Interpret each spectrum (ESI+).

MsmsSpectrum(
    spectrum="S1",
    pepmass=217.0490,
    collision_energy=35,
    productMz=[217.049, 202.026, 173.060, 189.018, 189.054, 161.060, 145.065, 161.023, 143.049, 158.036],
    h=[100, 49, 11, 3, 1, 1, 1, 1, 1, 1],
    assignment=["precursor", "C11H6O4+•", "C11H9O2+", "", "", "", "", "", "", ""]
)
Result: [M+H]+ of C12H8O4; a weak lead is Isobergaptene, COc1cc2occc2c2oc(=O)ccc12 or something close to it. Class: Coumarins and derivatives. Estimated probability 0.66. It comes off at 73.5 min.
Candidates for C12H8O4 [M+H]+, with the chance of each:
- Bergapten, COc1c2ccoc2cc2oc(=O)ccc12 (30%)
- 2-methoxyfuro[3,2-g]chromen-5-one, COc1cc2cc3c(=O)ccoc3cc2o1 (6%)
- 4-methoxyfuro[2,3-f]chromen-7-one, COc1cc2oc(=O)ccc2c2occc12 (4%)
- Isobergaptene, COc1cc2occc2c2oc(=O)ccc12 (3%)
- 2-methoxyfuro[3,2-g]chromen-7-one, COc1cc2cc3ccc(=O)oc3cc2o1 (3%)
- other (54%)

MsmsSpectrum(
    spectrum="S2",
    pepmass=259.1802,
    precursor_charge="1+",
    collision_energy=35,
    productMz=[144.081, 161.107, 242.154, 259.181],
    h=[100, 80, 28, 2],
    assignment=["C10H10N+", "C10H13N2+", "C16H20NO+", "precursor"]
)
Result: [M+H]+ of C16H22N2O; a weak lead is tryptamine-C6:0, CCCCCC(=O)NCCc1c[nH]c2ccccc12 or something close to it. Estimated probability 0.54. It comes off at 73.9 min.

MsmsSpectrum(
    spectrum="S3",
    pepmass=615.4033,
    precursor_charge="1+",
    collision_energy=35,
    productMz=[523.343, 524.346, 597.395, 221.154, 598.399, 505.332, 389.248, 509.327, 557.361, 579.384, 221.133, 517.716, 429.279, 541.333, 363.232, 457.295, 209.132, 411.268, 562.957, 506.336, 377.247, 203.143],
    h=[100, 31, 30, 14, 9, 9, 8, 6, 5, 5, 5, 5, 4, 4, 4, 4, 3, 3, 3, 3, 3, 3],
    assignment=["C33H47O5+", "", "C40H53O4+", "C14H21O2+", "", "C33H45O4+", "C27H33O2+", "C32H45O5+", "C37H49O4+", "C40H51O3+", "C17H17+", "", "C30H37O2+", "", "", "", "", "", "", "", "", ""]
)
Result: Best ion formula, uncertain: C40H55O5+. Estimated probability 0.51. It comes off at 73.9 min.

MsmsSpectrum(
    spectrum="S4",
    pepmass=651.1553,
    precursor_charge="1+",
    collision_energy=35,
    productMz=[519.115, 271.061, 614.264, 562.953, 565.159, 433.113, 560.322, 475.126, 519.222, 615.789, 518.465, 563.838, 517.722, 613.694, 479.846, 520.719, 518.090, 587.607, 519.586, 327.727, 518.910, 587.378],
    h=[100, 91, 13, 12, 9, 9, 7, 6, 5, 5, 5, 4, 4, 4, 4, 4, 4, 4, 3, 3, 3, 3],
    assignment=["C24H23O13+", "C15H11O5+", "", "", "", "C21H21O10+", "", "", "", "", "", "", "", "", "", "", "", "", "", "", "", ""]
)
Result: Best ion formula, uncertain: C29H31O17+. The call may need more than this one scan. Estimated probability 0.84. It comes off at 74.0 min.

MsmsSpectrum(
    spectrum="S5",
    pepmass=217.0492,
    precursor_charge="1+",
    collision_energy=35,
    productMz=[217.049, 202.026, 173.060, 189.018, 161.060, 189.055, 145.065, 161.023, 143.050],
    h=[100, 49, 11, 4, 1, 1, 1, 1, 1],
    assignment=["precursor", "C11H6O4+•", "C11H9O2+", "", "", "", "", "", ""]
)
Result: [M+H]+ of C12H8O4; a weak lead is Isobergaptene, COc1cc2occc2c2oc(=O)ccc12 or something close to it. Class: Coumarins and derivatives. Estimated probability 0.67. It comes off at 74.1 min.
Candidates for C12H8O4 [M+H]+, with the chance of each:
- Bergapten, COc1c2ccoc2cc2oc(=O)ccc12 (30%)
- 2-methoxyfuro[3,2-g]chromen-5-one, COc1cc2cc3c(=O)ccoc3cc2o1 (6%)
- 4-methoxyfuro[2,3-f]chromen-7-one, COc1cc2oc(=O)ccc2c2occc12 (4%)
- Isobergaptene, COc1cc2occc2c2oc(=O)ccc12 (3%)
- 2-methoxyfuro[3,2-g]chromen-7-one, COc1cc2cc3ccc(=O)oc3cc2o1 (3%)
- other (54%)

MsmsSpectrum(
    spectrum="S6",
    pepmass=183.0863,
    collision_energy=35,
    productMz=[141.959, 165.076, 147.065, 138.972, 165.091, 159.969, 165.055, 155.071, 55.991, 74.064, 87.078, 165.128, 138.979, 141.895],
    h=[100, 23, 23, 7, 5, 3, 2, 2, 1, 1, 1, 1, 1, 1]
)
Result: Ion formula C6H15O6+; adduct and structure open. Some main peaks are unassigned, so the spectrum may be mixed. It comes off at 74.2 min.

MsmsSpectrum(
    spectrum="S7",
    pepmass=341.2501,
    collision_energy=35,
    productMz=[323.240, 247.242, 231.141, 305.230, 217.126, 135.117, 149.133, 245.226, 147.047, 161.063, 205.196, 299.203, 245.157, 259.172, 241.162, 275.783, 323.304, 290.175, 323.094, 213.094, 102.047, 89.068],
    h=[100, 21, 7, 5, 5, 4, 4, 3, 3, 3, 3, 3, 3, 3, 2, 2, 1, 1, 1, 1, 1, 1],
    assignment=["C20H35OS+", "C18H31+", "C12H23O2S+", "C20H33S+", "C11H21O2S+", "C10H15+", "", "", "", "", "", "", "", "", "", "", "", "", "", "", "", ""]
)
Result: Ion C20H37O2S+, likely [M+H]+ of C20H36O2S; structure open. Estimated probability 0.74. It comes off at 74.3 min.
Candidates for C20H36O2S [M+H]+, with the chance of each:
- 2-[(9Z,12Z)-octadeca-9,12-dienyl]sulfanylacetic acid, CCCCCC=CCC=CCCCCCCCCSCC(=O)O (18%)
- other (82%)

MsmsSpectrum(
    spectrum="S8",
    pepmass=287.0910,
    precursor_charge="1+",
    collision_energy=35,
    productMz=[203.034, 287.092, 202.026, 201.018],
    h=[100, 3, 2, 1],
    assignment=["C11H7O4+", "precursor", "", ""]
)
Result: [M+H]+ of C16H14O5; a weak lead is Pabulenol, C=C(C)C(O)COc1c2ccoc2cc2oc(=O)ccc12 or something close to it. Class: Coumarins and derivatives. Estimated probability 0.64. It comes off at 75.0 min.
Candidates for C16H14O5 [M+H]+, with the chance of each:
- Oxypeucedanin, CC1(C)OC1COc1c2ccoc2cc2oc(=O)ccc12 (30%)
- Pabulenol, C=C(C)C(O)COc1c2ccoc2cc2oc(=O)ccc12 (22%)
- other (48%)

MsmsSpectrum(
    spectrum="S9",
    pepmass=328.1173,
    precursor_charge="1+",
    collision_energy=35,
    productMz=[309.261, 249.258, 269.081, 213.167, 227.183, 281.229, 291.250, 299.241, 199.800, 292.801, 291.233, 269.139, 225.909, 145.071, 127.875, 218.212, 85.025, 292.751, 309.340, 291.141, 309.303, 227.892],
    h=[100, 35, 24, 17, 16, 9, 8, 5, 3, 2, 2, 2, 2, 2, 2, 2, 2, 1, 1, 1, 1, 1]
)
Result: Best ion formula, uncertain: C18H18NO5+. Another ion of the same compound would help confirm this. Some main peaks are unassigned, so the spectrum may be mixed. It comes off at 75.7 min.

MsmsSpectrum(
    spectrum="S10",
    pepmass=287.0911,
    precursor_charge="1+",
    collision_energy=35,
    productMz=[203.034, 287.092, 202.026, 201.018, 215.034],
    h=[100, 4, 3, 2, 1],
    assignment=["C11H7O4+", "precursor", "", "", ""]
)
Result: [M+H]+ of C16H14O5; a weak lead is Pabulenol, C=C(C)C(O)COc1c2ccoc2cc2oc(=O)ccc12 or something close to it. Class: Coumarins and derivatives. Estimated probability 0.65. It comes off at 75.9 min.
Candidates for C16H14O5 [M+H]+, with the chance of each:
- Oxypeucedanin, CC1(C)OC1COc1c2ccoc2cc2oc(=O)ccc12 (30%)
- Pabulenol, C=C(C)C(O)COc1c2ccoc2cc2oc(=O)ccc12 (27%)
- other (43%)

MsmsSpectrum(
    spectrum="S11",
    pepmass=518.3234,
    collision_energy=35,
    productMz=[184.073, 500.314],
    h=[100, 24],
    assignment=["C5H15NO4P+", "C26H47NO6P+"]
)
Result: Tentatively the lipid LPC 18:3 (C26H48NO7P, [M+H]+). Estimated probability 0.64. It comes off at 75.9 min.

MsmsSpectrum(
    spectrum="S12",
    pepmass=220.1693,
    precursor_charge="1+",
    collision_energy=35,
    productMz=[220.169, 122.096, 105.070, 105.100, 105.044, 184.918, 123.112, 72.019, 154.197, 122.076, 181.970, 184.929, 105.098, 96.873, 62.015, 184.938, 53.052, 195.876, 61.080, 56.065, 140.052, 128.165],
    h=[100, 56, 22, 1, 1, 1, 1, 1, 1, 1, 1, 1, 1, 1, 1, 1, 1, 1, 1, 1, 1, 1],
    assignment=["precursor", "C8H12N+", "C8H9+", "", "", "", "", "", "", "", "", "", "", "", "", "", "", "", "", "", "", ""]
)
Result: Ion C14H22NO+, likely [M+H]+ of C14H21NO; structure open. Class: Fatty Acyls. This scan alone may not settle the call. Estimated probability 0.93. It comes off at 76.0 min.
Candidates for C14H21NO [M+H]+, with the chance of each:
- 3-methyl-N-(2-phenylethyl)pentanamide, CCC(C)CC(=O)NCCc1ccccc1 (12%)
- Phenylethylamide 219.2, CCCCCC(=O)NCCc1ccccc1 (8%)
- other (80%)

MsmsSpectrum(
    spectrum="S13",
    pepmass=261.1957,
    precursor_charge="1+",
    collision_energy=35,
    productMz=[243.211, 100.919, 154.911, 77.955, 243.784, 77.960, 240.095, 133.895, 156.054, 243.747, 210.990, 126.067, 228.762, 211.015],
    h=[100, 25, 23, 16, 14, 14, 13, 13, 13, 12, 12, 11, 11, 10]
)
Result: Ion formula C16H25N2O+; adduct and structure open. Another ion of the same compound would help confirm this. Some main peaks are unassigned, so the spectrum may be mixed. It comes off at 76.1 min.

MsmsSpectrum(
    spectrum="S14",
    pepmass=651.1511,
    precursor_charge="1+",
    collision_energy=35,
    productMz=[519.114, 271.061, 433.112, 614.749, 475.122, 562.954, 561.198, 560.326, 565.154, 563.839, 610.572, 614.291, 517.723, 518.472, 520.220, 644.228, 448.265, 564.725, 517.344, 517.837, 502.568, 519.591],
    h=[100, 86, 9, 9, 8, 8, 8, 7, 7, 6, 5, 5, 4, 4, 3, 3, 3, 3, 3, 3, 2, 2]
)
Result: Tentative formulas, best first: C27H32NaO17+ (46% of fragment height). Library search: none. It comes off at 76.5 min.

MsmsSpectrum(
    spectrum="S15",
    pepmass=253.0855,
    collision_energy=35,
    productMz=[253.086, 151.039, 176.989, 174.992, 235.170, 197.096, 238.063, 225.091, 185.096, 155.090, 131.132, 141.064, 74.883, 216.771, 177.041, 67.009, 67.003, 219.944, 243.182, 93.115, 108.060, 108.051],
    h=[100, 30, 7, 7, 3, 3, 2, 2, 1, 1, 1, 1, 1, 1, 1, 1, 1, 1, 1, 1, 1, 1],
    assignment=["precursor", "C8H7O3+", "", "", "", "C14H13O+", "", "C15H13O2+", "", "", "", "", "", "", "", "", "", "", "", "", "", ""]
)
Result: Ion C16H13O3+, likely [M+H]+ of C16H12O3; structure open. Estimated probability 0.81. It comes off at 76.6 min.

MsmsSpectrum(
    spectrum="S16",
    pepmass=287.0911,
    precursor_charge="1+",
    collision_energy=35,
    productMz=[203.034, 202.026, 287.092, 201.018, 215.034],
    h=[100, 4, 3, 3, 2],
    assignment=["C11H7O4+", "", "precursor", "", ""]
)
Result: [M+H]+ of C16H14O5; a weak lead is Pabulenol, C=C(C)C(O)COc1c2ccoc2cc2oc(=O)ccc12 or something close to it. Class: Coumarins and derivatives. Estimated probability 0.58. It comes off at 76.6 min.
Candidates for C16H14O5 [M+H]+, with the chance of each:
- Oxypeucedanin, CC1(C)OC1COc1c2ccoc2cc2oc(=O)ccc12 (30%)
- Pabulenol, C=C(C)C(O)COc1c2ccoc2cc2oc(=O)ccc12 (18%)
- 4-(1-hydroxy-3-methylbut-3-enoxy)furo[3,2-g]chromen-7-one, C=C(C)CC(O)Oc1c2ccoc2cc2oc(=O)ccc12 (3%)
- other (49%)

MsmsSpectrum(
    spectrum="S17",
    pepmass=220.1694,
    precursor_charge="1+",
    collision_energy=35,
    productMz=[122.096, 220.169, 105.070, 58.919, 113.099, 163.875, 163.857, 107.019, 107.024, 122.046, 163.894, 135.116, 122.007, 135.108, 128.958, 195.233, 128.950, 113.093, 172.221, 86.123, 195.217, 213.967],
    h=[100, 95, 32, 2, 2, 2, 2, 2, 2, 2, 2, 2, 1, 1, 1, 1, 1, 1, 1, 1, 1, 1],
    assignment=["C8H12N+", "precursor", "C8H9+", "", "", "", "", "", "", "", "", "", "", "", "", "", "", "", "", "", "", ""]
)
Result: [M+H]+ of C14H21NO; a weak lead is Phenylethylamide 219.2, CCCCCC(=O)NCCc1ccccc1 or something close to it. Estimated probability 0.58. It comes off at 76.6 min.
Candidates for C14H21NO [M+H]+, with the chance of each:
- Phenylethylamide 219.2, CCCCCC(=O)NCCc1ccccc1 (31%)
- other (69%)

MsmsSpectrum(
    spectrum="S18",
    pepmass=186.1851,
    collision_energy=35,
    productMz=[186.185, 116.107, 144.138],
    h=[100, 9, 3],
    assignment=["precursor", "C6H14NO+", "C8H18NO+"]
)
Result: Ion C11H24NO+, likely [M+H]+ of C11H23NO; structure open. Estimated probability 0.74. It comes off at 76.7 min.

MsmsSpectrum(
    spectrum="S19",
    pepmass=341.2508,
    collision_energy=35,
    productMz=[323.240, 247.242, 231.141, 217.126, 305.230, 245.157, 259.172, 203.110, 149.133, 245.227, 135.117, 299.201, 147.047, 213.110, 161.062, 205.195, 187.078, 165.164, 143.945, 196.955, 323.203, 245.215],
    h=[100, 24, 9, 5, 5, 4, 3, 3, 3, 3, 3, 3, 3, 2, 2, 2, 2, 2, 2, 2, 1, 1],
    assignment=["C20H35OS+", "C18H31+", "C12H23O2S+", "C11H21O2S+", "C20H33S+", "", "", "", "", "", "", "", "", "", "", "", "", "", "", "", "", ""]
)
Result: Ion C20H37O2S+, likely [M+H]+ of C20H36O2S; structure open. Estimated probability 0.74. It comes off at 76.8 min.
Candidates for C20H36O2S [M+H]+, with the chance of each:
- 2-[(9Z,12Z)-octadeca-9,12-dienyl]sulfanylacetic acid, CCCCCC=CCC=CCCCCCCCCSCC(=O)O (18%)
- other (82%)

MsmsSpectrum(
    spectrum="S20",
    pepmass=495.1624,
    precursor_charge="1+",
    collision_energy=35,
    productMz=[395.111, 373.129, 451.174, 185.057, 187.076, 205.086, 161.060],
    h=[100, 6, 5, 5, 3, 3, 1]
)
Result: Tentative formulas, best first: C25H28NaO9+ (100% of fragment height). If right, neutral C25H28O9, [M+Na]+. Assuming C25H28NaO9+: peaks explained: 451.174 C24H28NaO7+, 395.111 C20H20NaO7+, 373.129 C20H21O7+, 185.057 C10H10NaO2+. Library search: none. It comes off at 77.0 min.

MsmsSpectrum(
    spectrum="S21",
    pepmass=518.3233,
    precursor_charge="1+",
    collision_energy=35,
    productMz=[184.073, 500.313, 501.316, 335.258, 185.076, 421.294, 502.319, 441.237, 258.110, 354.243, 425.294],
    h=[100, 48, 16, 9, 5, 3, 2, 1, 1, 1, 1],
    assignment=["C5H15NO4P+", "C26H47NO6P+", "", "C21H35O3+", "", "", "", "", "", "", ""]
)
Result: Likely the lipid LPC 18:3 (C26H48NO7P, [M+H]+). Estimated probability 0.78. It comes off at 77.2 min.

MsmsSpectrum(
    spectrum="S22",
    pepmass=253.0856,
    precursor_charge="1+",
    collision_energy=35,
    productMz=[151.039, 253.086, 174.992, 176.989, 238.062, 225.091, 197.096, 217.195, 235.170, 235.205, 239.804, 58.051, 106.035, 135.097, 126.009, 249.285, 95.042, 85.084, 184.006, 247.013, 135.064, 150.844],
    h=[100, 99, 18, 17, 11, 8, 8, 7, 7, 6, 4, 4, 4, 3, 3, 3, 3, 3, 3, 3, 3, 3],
    assignment=["C8H7O3+", "precursor", "", "", "C15H10O3+•", "C15H13O2+", "C14H13O+", "", "", "", "", "", "", "", "", "", "", "", "", "", "", ""]
)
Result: Best ion formula, uncertain: C16H13O3+. Estimated probability 0.87. It comes off at 77.2 min.

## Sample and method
Listed for the study as a whole: Petroselinum crispum, blank sample
Mass spectrometer: LTQ-FT (Thermo Fisher Scientific)
This injection: tissue: shoot; treatment: cultivation shelf grown; organism: Petroselinum crispum
Dataset: LC-MS analysis of parsley
Accession: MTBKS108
